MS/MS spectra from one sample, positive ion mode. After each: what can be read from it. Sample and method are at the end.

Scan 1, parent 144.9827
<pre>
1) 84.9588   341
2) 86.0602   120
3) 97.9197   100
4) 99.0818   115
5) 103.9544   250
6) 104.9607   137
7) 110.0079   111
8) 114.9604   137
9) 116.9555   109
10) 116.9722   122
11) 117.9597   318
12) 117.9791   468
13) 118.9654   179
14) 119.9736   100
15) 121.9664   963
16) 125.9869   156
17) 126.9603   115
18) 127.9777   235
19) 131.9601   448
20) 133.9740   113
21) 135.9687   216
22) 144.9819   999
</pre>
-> Tentative composition C5H2N2NaS+. This scan alone may not settle the call. Some main peaks are unassigned, so the spectrum may be mixed. Eluted at 598 s.

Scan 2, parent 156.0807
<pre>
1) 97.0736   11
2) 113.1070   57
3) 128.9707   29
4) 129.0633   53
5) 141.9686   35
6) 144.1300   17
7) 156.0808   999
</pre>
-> Tentative composition C11H10N+. This scan alone may not settle the call. Eluted at 595 s.

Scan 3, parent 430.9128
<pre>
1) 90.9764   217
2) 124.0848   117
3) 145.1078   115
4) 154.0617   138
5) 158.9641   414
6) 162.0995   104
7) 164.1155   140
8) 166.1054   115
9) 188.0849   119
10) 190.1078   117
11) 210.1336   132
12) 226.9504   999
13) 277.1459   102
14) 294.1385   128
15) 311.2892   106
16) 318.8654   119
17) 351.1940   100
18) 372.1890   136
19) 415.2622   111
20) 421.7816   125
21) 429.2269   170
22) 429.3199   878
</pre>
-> Reads as inorganic or metal-containing ion. This scan alone may not settle the call. (p = 0.78). Eluted at 595 s.

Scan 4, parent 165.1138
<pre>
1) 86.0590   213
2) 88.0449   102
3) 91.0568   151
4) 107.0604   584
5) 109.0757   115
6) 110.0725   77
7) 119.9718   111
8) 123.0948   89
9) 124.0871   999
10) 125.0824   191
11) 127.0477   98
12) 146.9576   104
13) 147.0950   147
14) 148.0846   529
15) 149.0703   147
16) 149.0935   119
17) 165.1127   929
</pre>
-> Composition C8H13N4+; not identified further. This scan alone may not settle the call. (p = 0.97). Eluted at 597 s.
Peak assignments: 107.0604 = C6H7N2+ loss of C2H6N2 | 109.0757 = C6H9N2+ loss of C2H4N2 | 124.0871 = C6H10N3+ loss of C2H3N | 125.0824 = C5H9N4+ loss of C3H4 | 165.1127 = C8H13N4+ (precursor)

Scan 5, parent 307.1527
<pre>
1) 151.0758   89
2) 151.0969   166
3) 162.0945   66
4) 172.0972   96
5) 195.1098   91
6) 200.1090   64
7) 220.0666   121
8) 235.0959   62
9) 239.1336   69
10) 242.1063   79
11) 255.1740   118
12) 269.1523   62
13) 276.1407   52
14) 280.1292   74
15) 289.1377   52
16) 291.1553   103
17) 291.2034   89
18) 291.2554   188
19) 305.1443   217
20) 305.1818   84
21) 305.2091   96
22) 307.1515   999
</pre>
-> Tentative composition C15H24NaO5+. This scan alone may not settle the call. Eluted at 588 s.

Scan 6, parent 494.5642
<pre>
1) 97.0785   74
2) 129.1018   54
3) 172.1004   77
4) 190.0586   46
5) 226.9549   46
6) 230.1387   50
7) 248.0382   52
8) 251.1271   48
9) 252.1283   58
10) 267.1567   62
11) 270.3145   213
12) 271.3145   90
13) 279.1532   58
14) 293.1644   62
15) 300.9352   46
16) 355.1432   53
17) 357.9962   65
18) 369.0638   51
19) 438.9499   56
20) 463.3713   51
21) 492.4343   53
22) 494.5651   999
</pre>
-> Tentative composition C34H72N+. This scan alone may not settle the call. Eluted at 594 s.

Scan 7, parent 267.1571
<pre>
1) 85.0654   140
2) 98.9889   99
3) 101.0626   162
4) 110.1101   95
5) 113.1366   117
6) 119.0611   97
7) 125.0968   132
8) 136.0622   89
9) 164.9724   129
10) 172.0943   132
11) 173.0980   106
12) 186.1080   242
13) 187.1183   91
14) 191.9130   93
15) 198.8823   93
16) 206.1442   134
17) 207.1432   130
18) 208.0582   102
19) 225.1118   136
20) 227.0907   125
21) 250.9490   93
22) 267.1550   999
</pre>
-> Tentative composition C13H24NaO4+. The call may need more than this one scan. Eluted at 598 s.

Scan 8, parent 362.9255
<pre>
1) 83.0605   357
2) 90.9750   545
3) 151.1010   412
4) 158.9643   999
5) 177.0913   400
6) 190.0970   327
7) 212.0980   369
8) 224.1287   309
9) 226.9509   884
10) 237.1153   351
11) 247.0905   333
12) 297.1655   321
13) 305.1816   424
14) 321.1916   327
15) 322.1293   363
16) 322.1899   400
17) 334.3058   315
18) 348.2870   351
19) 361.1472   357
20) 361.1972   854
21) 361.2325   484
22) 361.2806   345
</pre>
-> Reads as inorganic or metal-containing ion. This scan alone may not settle the call. (p = 0.71). Eluted at 593 s.

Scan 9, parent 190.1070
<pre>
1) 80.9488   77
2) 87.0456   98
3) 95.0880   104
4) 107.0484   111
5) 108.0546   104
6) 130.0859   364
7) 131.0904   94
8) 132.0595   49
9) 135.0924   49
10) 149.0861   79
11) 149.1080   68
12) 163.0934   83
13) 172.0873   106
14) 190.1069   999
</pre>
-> Tentative composition C8H16NO4+. Eluted at 585 s.

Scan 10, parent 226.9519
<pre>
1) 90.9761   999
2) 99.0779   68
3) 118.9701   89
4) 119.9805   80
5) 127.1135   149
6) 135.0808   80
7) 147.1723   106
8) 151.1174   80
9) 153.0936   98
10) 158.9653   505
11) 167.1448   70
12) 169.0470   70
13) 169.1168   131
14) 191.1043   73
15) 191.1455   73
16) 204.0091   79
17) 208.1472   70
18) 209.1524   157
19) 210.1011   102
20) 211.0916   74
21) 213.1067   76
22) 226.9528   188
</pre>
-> Probably not a sample metabolite as such: salt cluster ion, C3HO4F3Na3+. This scan alone may not settle the call. (p = 0.95). Eluted at 594 s.

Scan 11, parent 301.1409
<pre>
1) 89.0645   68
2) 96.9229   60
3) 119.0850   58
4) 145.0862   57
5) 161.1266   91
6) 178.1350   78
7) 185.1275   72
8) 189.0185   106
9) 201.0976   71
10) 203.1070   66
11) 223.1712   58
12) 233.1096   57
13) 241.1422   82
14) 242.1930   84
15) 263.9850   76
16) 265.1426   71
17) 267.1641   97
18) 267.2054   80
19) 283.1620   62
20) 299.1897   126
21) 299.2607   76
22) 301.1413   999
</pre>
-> Tentative composition C16H22NaO4+. Eluted at 588 s.

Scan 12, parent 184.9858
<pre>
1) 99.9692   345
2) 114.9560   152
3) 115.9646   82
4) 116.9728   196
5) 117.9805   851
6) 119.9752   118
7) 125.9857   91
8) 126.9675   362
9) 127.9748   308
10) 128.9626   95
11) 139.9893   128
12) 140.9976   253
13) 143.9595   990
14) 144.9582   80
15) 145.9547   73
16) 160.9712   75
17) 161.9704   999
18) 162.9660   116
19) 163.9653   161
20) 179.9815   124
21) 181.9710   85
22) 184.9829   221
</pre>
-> Reads as inorganic or metal-containing ion. (p = 0.80). Eluted at 598 s.

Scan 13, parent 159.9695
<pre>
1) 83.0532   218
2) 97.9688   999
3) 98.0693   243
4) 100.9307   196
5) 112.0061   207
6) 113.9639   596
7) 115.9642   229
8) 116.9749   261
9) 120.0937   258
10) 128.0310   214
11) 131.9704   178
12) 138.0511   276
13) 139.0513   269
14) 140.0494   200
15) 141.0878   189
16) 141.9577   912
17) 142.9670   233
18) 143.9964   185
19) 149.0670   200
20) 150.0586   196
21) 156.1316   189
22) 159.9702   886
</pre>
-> Tentative composition C4H2NO4S+. This scan alone may not settle the call. Some main peaks are unassigned, so the spectrum may be mixed. Eluted at 600 s.

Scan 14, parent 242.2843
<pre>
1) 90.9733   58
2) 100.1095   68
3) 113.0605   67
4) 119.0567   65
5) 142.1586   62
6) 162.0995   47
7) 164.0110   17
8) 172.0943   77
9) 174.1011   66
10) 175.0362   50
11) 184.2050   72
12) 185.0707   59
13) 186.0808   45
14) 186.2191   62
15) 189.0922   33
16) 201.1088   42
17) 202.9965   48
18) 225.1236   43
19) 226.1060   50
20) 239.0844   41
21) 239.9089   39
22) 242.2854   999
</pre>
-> Tentative composition C16H36N+. Eluted at 590 s.

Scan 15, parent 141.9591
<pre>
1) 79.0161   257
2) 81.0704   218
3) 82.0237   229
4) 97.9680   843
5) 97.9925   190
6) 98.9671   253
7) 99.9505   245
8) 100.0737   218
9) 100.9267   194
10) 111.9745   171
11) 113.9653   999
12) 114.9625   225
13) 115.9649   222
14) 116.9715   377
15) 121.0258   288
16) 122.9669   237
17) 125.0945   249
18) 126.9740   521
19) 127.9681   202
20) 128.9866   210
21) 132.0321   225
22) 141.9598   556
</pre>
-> Tentative composition C4NO3S+. Another ion of the same compound would help confirm this. Some main peaks are unassigned, so the spectrum may be mixed. Eluted at 600 s.

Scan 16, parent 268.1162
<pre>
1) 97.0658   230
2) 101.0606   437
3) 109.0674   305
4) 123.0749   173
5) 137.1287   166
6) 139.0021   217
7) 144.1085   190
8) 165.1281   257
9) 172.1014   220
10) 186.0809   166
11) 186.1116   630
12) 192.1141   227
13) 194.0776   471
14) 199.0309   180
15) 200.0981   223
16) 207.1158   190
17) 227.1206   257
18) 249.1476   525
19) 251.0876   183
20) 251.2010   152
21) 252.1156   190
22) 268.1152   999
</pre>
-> Small ions: 101.0606 C5H9O2+, 97.0658 C6H9O+. Eluted at 597 s.

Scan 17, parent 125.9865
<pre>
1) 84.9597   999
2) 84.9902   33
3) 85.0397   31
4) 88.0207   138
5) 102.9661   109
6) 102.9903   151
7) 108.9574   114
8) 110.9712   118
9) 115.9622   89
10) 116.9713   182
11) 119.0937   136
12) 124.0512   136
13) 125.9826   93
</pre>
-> Reads as inorganic or metal-containing ion. (p = 0.80). Eluted at 600 s.

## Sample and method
Listed for the study as a whole: Homo sapiens, environmental samples
MS platform: maXis
Study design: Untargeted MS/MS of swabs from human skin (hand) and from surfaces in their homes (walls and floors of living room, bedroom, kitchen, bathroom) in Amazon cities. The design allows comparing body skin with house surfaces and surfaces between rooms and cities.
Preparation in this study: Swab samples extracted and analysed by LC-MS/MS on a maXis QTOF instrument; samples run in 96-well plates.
Material: house floor surface
Title: Amazon skin and environmental samples
MassIVE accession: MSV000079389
